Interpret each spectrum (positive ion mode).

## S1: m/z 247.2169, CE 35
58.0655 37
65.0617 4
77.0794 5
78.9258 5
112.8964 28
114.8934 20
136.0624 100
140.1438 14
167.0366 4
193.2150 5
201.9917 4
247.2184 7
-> No confident formula. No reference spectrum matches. The spectrum may be mixed. RT = 278 s

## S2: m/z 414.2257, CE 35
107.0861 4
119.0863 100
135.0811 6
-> Ranked ion formulas (unconfirmed): C17H37NO8P+, score 0.85; C22H33NNaO5+, score 0.08. If right, neutral C17H36NO8P, [M+H]+. Assuming C17H37NO8P+: fragment formulas: 135.0811 C9H11O+, 119.0863 C9H11+, 107.0861 C8H11+. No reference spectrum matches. RT = 69 s

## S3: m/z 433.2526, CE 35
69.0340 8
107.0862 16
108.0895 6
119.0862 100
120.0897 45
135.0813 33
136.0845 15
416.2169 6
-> No confident formula. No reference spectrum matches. RT = 69 s

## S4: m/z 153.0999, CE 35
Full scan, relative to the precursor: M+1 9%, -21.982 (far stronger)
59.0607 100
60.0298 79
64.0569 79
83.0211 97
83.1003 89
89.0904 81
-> The ion is C6H14N2NaO+. Another ion of the same compound would help confirm this. Some main peaks are unassigned, so the spectrum may be mixed. RT = 404 s

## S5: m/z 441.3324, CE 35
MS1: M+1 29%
58.0654 26 C3H8N+
66.9779 5
112.8960 13
114.8933 10
126.0457 6
126.1589 6
140.1441 41 C9H18N+
154.9161 7
184.1702 10 C11H22NO+
341.2450 17 C18H33N2O4+ loss of C6H12O
419.3497 6
441.3345 100 C24H45N2O5+ (precursor)
-> Best ion formula, uncertain: C24H45N2O5+. This scan alone may not settle the call. Confidence 0.70. RT = 168 s

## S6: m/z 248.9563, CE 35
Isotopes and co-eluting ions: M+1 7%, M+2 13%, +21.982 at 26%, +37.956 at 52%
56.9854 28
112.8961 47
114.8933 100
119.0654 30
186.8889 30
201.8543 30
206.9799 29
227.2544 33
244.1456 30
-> Likely inorganic or metal-containing ion. Confidence 0.65. RT = 251 s

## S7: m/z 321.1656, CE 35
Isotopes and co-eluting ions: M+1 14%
61.9349 11
69.9133 10
81.9092 11
82.9702 11
96.0447 18 C5H6NO+
112.8962 100
114.8936 39
123.8723 12
126.0554 24 C6H8NO2+ loss of C7H17NO5
138.0555 99 C7H8NO2+ loss of C6H17NO5
144.0659 25 C6H10NO3+ loss of C7H15NO4
149.8702 12
160.1247 12 C12H16+•
168.0663 27 C8H10NO3+ loss of C5H15NO4
186.0769 26 C8H12NO4+ loss of C5H13NO3
276.1092 36 C11H18NO7+ loss of C2H7N
-> The ion is C13H25N2O7+. Class: Organooxygen compounds. Confidence 1.00. RT = 177 s

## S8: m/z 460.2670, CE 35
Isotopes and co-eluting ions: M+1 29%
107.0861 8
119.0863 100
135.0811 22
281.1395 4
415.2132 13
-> Ranked ion formulas (unconfirmed): C24H39NNaO6+, score 0.17. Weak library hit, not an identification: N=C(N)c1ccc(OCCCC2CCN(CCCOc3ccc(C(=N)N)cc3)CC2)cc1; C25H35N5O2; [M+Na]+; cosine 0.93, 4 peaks. RT = 70 s

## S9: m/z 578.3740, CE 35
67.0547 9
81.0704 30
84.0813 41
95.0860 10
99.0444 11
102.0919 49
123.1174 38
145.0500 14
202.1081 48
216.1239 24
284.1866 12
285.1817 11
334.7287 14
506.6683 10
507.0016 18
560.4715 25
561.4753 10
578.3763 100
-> No confident formula. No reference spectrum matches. The spectrum may be mixed. RT = 62 s

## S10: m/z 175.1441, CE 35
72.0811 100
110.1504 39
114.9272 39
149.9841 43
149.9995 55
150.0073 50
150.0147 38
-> The ion is C8H19N2O2+. Some main peaks are unassigned, so the spectrum may be mixed. The spectrum may be mixed. RT = 340 s

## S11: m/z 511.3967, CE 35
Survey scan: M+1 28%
59.0608 35 C2H7N2+
112.8959 14
114.0917 5 C6H12NO+
149.9986 5
209.1655 8 C12H21N2O+
322.2495 14 C18H32N3O2+ loss of C8H19N3O2
435.3355 16 C24H43N4O3+ loss of C2H8N2O
453.3453 100 C24H45N4O4+ loss of C2H6N2
-> Best ion formula, uncertain: C26H51N6O4+. Another ion of the same compound would help confirm this. Confidence 0.63. RT = 89 s

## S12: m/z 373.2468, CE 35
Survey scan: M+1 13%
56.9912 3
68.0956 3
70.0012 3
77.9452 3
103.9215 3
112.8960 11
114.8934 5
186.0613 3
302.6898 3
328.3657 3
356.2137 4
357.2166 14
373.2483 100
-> The ion is C25H30N3+. What was isolated is the M+1 isotope of that ion. RT = 178 s

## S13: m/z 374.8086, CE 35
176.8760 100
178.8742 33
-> Likely inorganic or metal-containing ion. Confidence 0.65. The spectrum may be mixed. RT = 429 s

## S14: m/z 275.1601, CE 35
57.0703 50 C4H9+
59.0496 100 C3H7O+
71.0860 45 C5H11+
85.1017 35 C6H13+ loss of C6H10N2O5
114.0919 4 C6H12NO+ loss of C6H11NO4
117.0914 4 C6H13O2+ loss of C6H10N2O3
215.1397 7 C10H19N2O3+ loss of C2H4O2
-> Best ion formula, uncertain: C12H23N2O5+. Confidence 0.58. The spectrum may be mixed. RT = 356 s

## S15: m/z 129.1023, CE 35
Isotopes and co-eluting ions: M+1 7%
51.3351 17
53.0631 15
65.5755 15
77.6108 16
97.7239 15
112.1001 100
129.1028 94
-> The ion is C6H13N2O+. This scan alone may not settle the call. Confidence 0.98. RT = 416 s.
Chance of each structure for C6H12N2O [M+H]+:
  CCC1=NCCCN1O, p=0.06
  1-ethyl-3-hydroxy-2-methyl-2H-imidazole, CCN1C=CN(O)C1C, p=0.05
  1-oxido-4-aza-1-azoniabicyclo[2.2.2]octane, [O-][N+]12CCN(CC1)CC2, p=0.05
  CCN1CCCC1=NO (in silico), p=0.04
  not listed, p=0.80

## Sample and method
Organism or sample type: Vibrio cholerae
MS platform: Thermo Fusion Orbitrap
Sample metadata: material: bacterial cells; method: hilic pos; strain: N16961 background; sample source: Bacterial origin; factor: mutanat
Data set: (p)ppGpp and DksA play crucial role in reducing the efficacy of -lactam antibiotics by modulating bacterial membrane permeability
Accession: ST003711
